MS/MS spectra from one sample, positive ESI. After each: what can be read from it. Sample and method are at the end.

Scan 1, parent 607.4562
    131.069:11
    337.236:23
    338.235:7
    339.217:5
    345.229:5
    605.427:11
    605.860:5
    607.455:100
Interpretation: Ion formula C34H64NaO7+; adduct and structure open. This scan alone may not settle the call. Eluted at 7.9 min.

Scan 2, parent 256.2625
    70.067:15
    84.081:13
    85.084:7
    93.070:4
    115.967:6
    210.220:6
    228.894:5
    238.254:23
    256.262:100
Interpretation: Losses from the precursor: C2H6O to 210.220. Ion C16H34NO+, likely [M+H]+ of C16H33NO; structure open. This scan alone may not settle the call. Confidence 0.78. Eluted at 9.2 min.

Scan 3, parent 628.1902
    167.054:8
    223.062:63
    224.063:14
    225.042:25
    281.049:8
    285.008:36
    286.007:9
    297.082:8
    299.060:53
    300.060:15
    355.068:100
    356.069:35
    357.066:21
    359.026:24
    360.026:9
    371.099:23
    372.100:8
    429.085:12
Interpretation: Reads as siloxane background ion. Confidence 0.95. Eluted at 9.4 min.

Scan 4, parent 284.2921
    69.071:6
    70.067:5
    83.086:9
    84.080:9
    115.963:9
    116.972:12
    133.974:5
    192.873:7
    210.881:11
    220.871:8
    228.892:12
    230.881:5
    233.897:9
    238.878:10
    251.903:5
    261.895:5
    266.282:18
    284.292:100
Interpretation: Losses from the precursor: H2O to 266.282. Low-mass fragments fit 83.086 C6H11+, 69.071 C5H9+. Eluted at 9.7 min.

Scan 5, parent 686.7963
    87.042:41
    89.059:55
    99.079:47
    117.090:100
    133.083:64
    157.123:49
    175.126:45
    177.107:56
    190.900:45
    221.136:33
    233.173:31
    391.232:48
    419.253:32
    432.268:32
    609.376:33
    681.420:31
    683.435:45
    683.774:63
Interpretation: Low-mass fragments fit 157.123 C9H17O2+, 89.059 C4H9O2+. Possible markers: 89.059 (polyethylene glycol unit). Eluted at 10.0 min.

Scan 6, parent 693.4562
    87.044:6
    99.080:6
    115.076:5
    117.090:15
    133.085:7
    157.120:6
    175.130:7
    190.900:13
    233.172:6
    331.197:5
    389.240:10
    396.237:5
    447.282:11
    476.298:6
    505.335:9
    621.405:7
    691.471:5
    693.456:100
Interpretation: Low-mass fragments fit 87.044 C4H7O2+. Eluted at 10.3 min.

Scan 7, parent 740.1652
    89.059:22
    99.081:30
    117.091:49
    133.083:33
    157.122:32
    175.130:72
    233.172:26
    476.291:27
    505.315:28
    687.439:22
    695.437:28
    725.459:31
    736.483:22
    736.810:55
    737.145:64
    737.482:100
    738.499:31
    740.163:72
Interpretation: Low-mass fragments fit 99.081 C6H11O+, 89.059 C4H9O2+. Possible markers: 89.059 (polyethylene glycol unit). Eluted at 10.3 min.

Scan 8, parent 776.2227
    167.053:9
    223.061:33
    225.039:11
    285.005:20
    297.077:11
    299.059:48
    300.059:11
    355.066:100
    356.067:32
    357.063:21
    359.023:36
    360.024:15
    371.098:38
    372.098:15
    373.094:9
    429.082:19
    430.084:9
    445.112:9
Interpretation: Reads as siloxane background ion. Confidence 0.95. Eluted at 10.4 min.

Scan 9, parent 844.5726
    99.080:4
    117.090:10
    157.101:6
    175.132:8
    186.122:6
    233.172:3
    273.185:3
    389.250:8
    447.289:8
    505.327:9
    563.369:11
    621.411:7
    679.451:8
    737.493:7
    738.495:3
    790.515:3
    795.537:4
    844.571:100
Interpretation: Low-mass fragments fit 157.101 C12H13+. Eluted at 10.4 min.

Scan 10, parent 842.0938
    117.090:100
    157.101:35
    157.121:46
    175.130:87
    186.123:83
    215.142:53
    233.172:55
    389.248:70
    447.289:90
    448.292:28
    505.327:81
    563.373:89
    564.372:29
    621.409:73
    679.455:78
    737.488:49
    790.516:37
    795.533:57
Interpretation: No confident match or formula. Eluted at 10.4 min.

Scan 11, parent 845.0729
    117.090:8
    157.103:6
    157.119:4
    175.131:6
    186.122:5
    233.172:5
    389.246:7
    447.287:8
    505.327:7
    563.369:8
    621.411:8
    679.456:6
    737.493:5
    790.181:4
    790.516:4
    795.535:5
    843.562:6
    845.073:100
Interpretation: Low-mass fragments fit 157.103 C12H13+. Eluted at 10.5 min.

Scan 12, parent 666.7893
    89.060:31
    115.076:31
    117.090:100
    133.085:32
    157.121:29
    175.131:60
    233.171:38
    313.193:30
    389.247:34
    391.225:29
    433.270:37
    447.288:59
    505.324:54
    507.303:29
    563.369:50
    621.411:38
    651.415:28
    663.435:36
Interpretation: Low-mass fragments fit 115.076 C6H11O2+, 89.060 C4H9O2+. Possible markers: 89.060 (polyethylene glycol unit). Eluted at 10.6 min.

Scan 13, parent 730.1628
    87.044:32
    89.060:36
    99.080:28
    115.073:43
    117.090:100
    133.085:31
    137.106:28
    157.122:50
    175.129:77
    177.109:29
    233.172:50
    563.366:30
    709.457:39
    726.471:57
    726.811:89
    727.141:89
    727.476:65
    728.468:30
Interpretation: Low-mass fragments fit 89.060 C4H9O2+, 87.044 C4H7O2+. Possible markers: 89.060 (polyethylene glycol unit). Eluted at 10.7 min.

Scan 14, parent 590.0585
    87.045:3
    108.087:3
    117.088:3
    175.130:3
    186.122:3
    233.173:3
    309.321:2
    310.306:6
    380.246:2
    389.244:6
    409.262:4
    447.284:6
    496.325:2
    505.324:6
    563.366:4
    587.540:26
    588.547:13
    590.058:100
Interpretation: Reads as inorganic or metal-containing ion. This scan alone may not settle the call. Confidence 0.75. Eluted at 10.7 min.

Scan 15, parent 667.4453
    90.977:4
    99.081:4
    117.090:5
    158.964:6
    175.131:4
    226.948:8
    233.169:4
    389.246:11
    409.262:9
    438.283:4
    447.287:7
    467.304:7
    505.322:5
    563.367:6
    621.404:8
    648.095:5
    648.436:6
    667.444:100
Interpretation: Losses from the precursor: C2H6O to 621.404. Low-mass fragments fit 99.081 C6H11O+. Eluted at 11.6 min.

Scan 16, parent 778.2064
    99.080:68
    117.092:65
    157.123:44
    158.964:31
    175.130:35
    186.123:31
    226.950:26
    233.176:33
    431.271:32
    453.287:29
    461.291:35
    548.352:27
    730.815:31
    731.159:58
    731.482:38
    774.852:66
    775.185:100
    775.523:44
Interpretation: Low-mass fragments fit 157.123 C9H17O2+. Eluted at 11.9 min.

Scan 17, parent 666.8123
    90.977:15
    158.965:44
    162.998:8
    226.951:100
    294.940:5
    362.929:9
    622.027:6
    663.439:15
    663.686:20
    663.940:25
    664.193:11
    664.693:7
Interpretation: Reads as inorganic or metal-containing ion. Confidence 0.80. Eluted at 12.2 min.

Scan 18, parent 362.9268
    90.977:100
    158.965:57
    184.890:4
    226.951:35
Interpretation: Reads as inorganic or metal-containing ion. Confidence 0.80. Eluted at 12.3 min.

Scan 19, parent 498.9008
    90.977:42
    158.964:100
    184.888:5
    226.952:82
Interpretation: Probably not a sample metabolite as such: salt cluster ion, C7H3O10F6Na6+. Confidence 0.96. Eluted at 12.3 min.

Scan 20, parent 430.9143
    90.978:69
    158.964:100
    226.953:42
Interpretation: Probably not a sample metabolite as such: salt cluster ion, C6H6O12Na7+. Confidence 0.84. Eluted at 12.3 min.

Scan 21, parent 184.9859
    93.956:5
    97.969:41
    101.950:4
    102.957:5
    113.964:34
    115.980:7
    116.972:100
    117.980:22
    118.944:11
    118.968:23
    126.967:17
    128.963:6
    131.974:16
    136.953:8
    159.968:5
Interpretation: Reads as inorganic or metal-containing ion. Confidence 0.80. Eluted at 12.4 min.

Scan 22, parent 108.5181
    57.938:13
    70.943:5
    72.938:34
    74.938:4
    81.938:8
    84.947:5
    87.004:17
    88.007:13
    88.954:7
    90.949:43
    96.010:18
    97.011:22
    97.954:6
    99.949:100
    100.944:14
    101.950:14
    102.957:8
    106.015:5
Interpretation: Reads as inorganic or metal-containing ion. This scan alone may not settle the call. Confidence 0.73. Eluted at 12.4 min.

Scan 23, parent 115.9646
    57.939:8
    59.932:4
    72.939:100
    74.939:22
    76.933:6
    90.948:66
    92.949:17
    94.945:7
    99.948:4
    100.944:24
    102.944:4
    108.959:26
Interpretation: Reads as inorganic or metal-containing ion. Confidence 0.80. Eluted at 12.4 min.

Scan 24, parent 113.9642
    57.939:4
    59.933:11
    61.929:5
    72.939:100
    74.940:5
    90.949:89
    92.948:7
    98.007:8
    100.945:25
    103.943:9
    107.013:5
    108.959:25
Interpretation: Reads as inorganic or metal-containing ion. Confidence 0.80. Eluted at 12.4 min.

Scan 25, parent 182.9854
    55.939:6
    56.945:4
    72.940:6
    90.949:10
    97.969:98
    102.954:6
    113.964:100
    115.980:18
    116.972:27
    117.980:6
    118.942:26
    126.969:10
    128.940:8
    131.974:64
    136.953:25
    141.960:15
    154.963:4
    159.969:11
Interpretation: Reads as inorganic or metal-containing ion. Confidence 0.80. Eluted at 12.4 min.

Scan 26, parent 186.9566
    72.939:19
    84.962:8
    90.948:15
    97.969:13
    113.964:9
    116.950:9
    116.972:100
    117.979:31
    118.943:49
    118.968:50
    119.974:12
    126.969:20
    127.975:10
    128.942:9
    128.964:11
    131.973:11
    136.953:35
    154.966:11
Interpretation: Reads as inorganic or metal-containing ion. Confidence 0.80. Eluted at 12.5 min.

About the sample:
Organism: Rattus norvegicus
MS platform: impact
Material: cecal content
Method: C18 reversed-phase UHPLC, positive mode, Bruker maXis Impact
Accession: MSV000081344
